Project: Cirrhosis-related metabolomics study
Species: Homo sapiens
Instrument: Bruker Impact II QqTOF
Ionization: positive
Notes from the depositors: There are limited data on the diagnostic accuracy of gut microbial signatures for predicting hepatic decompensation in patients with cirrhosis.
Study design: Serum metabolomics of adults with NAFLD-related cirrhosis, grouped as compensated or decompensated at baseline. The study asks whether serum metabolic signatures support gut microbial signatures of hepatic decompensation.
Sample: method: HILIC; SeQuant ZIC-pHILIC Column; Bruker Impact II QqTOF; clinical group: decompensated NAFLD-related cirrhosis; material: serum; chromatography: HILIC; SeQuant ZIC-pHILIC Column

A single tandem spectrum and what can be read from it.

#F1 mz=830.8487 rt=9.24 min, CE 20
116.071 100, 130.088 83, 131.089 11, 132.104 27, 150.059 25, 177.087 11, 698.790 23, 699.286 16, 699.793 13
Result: Low-mass fragments fit 132.104 C6H14NO2+, 116.071 C5H10NO2+. No confident formula. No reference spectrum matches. The spectrum may be mixed.
